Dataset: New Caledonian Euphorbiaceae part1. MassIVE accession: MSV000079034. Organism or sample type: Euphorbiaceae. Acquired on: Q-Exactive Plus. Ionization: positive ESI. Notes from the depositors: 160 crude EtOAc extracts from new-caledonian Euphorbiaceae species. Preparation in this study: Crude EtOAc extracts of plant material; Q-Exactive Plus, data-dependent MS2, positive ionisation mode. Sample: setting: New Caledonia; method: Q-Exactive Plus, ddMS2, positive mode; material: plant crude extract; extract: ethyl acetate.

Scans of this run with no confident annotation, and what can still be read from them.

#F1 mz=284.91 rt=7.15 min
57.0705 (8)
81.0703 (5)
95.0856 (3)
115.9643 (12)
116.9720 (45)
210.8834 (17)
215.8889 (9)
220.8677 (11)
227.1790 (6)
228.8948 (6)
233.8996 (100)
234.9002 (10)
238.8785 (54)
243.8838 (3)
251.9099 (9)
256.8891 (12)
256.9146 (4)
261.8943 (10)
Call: Reads as inorganic or metal-containing ion. Confidence 0.80.

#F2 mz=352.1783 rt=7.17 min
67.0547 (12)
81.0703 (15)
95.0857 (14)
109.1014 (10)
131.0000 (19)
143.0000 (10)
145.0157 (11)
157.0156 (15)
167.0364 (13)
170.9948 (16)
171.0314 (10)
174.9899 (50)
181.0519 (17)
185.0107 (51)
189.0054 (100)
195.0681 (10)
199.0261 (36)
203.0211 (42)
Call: Reads as metal adduct ion. Confidence 0.76.

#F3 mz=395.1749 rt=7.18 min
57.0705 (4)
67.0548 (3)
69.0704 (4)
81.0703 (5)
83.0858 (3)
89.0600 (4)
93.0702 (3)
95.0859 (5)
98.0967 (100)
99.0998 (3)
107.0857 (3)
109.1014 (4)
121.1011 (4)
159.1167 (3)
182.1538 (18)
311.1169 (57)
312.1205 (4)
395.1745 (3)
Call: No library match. No formula scored well. Low-mass fragments fit 98.0967 C6H12N+, 95.0859 C7H11+.

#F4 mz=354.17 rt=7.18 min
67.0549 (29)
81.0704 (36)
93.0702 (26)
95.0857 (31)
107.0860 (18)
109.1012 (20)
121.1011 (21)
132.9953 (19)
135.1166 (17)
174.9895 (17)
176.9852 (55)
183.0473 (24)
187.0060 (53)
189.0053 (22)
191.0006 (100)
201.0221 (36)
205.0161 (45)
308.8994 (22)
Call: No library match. No formula scored well. Low-mass fragments fit 135.1166 C10H15+, 109.1012 C8H13+, 107.0860 C8H11+, 95.0857 C7H11+, 93.0702 C7H9+, 81.0704 C6H9+, 67.0549 C5H7+.

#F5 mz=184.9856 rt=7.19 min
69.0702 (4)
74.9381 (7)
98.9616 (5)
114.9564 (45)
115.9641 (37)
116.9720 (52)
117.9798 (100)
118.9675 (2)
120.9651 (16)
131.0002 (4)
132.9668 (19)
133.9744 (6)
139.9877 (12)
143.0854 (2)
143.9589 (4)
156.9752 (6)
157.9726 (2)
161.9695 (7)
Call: Reads as inorganic or metal-containing ion. Confidence 0.80.

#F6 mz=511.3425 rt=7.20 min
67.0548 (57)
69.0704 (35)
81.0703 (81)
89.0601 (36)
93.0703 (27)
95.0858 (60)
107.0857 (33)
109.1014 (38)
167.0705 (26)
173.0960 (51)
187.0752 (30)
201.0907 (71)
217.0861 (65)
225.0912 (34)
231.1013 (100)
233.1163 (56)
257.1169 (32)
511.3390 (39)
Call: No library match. No formula scored well. Low-mass fragments fit 109.1014 C8H13+, 107.0857 C8H11+, 95.0858 C7H11+, 93.0703 C7H9+, 89.0601 C4H9O2+, 81.0703 C6H9+, 69.0704 C5H9+, 67.0548 C5H7+.

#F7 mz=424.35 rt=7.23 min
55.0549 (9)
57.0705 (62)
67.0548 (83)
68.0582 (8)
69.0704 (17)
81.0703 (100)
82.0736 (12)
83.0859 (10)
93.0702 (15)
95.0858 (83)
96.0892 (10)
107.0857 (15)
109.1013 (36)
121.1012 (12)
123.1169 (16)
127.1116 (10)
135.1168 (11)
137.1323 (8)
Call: Best ion formula, uncertain: C26H47O4+. The selected precursor is its M+1 isotope peak. Confidence 0.86.

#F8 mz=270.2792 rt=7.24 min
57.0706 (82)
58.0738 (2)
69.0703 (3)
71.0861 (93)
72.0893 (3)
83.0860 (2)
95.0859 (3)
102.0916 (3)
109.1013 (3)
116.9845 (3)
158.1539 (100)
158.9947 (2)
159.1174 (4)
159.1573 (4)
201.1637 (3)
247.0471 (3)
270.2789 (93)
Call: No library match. No formula scored well. Low-mass fragments fit 71.0861 C5H11+, 57.0706 C4H9+.

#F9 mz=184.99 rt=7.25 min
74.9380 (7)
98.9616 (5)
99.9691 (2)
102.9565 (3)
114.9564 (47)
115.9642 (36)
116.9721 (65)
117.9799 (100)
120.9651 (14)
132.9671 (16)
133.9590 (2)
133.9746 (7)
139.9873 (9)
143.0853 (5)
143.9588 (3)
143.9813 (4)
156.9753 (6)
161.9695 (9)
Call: Reads as inorganic or metal-containing ion. Confidence 0.80.

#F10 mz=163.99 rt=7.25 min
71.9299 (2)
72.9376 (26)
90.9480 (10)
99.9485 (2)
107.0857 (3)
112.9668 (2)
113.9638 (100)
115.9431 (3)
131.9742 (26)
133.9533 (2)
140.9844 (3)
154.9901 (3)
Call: Reads as inorganic or metal-containing ion. Confidence 0.80.

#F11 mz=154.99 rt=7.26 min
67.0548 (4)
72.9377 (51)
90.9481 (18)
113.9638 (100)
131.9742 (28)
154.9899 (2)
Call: Reads as inorganic or metal-containing ion. Confidence 0.80.

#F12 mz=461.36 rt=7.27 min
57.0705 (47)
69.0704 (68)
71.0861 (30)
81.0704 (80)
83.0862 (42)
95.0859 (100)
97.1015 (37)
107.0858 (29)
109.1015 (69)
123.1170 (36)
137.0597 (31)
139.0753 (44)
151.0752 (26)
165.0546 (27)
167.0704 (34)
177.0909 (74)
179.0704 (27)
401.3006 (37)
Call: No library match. No formula scored well. Low-mass fragments fit 123.1170 C9H15+, 109.1015 C8H13+, 107.0858 C8H11+, 97.1015 C7H13+, 95.0859 C7H11+, 83.0862 C6H11+, 81.0704 C6H9+, 71.0861 C5H11+, 69.0704 C5H9+, 57.0705 C4H9+.

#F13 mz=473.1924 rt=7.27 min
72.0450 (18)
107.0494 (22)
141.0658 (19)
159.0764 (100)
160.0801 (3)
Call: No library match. No formula scored well. Low-mass fragments fit 159.0764 C6H11N2O3+, 141.0658 C6H9N2O2+, 107.0494 C7H7O+, 72.0450 C3H6NO+.

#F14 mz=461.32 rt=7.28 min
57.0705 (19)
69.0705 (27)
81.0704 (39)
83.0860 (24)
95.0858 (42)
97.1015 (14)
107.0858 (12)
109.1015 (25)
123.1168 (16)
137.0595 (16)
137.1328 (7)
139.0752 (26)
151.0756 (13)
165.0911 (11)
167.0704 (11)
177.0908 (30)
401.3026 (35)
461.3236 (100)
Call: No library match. No formula scored well. Low-mass fragments fit 137.1328 C10H17+, 123.1168 C9H15+, 109.1015 C8H13+, 107.0858 C8H11+, 97.1015 C7H13+, 95.0858 C7H11+, 83.0860 C6H11+, 81.0704 C6H9+, 69.0705 C5H9+, 57.0705 C4H9+.

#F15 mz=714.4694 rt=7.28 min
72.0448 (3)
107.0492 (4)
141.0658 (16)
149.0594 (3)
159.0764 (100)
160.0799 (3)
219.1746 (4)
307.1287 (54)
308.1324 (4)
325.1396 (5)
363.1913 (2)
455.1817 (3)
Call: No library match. No formula scored well. Low-mass fragments fit 159.0764 C6H11N2O3+, 141.0658 C6H9N2O2+.

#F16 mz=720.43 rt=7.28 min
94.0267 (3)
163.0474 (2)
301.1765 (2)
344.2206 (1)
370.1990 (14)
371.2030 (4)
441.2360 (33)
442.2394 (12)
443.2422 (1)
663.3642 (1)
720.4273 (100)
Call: Tentatively Antioxidant 697, CC(C)(C)c1cc(CCC(=O)OCCNC(=O)C(=O)NCCOC(=O)CCc2cc(C(C)(C)C)c(O)c(C(C)(C)C)c2)cc(C(C)(C)C)c1O or a related isomer (C40H60N2O8, [M+Na]+). The selected precursor is its M+1 isotope peak. Confidence 0.52.

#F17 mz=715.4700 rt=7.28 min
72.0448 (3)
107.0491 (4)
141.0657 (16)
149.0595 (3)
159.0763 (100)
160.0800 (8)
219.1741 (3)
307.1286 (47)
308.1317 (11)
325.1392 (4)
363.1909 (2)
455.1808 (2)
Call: Tentatively Antioxidant 697, CC(C)(C)c1cc(CCC(=O)OCCNC(=O)C(=O)NCCOC(=O)CCc2cc(C(C)(C)C)c(O)c(C(C)(C)C)c2)cc(C(C)(C)C)c1O (C40H60N2O8, [M+NH4]+). The selected precursor is its M+1 isotope peak. Confidence 0.68.

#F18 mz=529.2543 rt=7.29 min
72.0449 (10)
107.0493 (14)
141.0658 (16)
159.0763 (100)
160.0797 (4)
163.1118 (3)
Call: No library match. No formula scored well. Low-mass fragments fit 159.0763 C6H11N2O3+, 141.0658 C6H9N2O2+, 107.0493 C7H7O+, 72.0449 C3H6NO+.

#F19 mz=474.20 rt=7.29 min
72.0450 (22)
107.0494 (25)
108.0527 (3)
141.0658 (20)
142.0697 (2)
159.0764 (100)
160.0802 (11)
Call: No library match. No formula scored well. Low-mass fragments fit 159.0764 C6H11N2O3+, 141.0658 C6H9N2O2+, 107.0494 C7H7O+, 72.0450 C3H6NO+.

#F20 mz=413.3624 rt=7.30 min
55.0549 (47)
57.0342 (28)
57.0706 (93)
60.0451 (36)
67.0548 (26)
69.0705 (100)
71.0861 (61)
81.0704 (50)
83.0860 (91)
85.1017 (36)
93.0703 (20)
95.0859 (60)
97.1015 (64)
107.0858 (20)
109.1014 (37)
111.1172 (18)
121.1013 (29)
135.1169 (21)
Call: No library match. No formula scored well. Low-mass fragments fit 135.1169 C10H15+, 111.1172 C8H15+, 109.1014 C8H13+, 107.0858 C8H11+, 97.1015 C7H13+, 95.0859 C7H11+, 93.0703 C7H9+, 85.1017 C6H13+, 83.0860 C6H11+, 81.0704 C6H9+, 71.0861 C5H11+, 69.0705 C5H9+, 67.0548 C5H7+, 60.0451 C2H6NO+, 57.0706 C4H9+, 57.0342 C3H5O+, 55.0549 C4H7+.

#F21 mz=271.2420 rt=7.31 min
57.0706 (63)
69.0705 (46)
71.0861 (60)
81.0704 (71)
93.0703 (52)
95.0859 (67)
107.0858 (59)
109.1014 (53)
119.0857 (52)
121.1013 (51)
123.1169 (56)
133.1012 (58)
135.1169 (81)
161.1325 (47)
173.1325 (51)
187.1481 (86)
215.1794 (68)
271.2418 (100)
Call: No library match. No formula scored well. Low-mass fragments fit 173.1325 C13H17+, 161.1325 C12H17+, 135.1169 C10H15+, 133.1012 C10H13+, 123.1169 C9H15+, 119.0857 C9H11+, 109.1014 C8H13+, 107.0858 C8H11+, 95.0859 C7H11+, 93.0703 C7H9+, 81.0704 C6H9+, 71.0861 C5H11+, 69.0705 C5H9+, 57.0706 C4H9+.

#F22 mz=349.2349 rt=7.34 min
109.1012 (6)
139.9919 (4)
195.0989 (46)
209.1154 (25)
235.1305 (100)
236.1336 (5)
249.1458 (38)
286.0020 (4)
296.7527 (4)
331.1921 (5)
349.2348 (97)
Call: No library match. No formula scored well. Low-mass fragments fit 109.1012 C8H13+.

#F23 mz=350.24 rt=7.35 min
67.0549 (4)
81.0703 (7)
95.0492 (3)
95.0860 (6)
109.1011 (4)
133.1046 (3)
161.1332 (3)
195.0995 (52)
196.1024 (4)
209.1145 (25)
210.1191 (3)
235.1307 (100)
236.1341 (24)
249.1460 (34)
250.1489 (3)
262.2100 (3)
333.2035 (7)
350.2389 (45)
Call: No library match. No formula scored well. Low-mass fragments fit 95.0860 C7H11+, 81.0703 C6H9+.

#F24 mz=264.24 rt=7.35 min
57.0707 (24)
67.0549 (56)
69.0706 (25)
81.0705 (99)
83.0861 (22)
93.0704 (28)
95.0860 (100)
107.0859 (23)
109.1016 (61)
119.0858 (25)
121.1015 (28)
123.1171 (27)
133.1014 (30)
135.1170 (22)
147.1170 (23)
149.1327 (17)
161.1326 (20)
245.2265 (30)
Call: Ion formula C18H31O+; adduct and structure open. The selected precursor is its M+1 isotope peak. Confidence 0.98.

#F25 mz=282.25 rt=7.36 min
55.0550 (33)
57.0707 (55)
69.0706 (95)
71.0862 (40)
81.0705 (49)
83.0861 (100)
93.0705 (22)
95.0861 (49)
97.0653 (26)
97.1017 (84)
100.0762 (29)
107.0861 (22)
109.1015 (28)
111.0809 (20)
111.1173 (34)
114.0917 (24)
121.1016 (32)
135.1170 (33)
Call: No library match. No formula scored well. Low-mass fragments fit 81.0705 C6H9+, 71.0862 C5H11+, 69.0706 C5H9+, 57.0707 C4H9+.
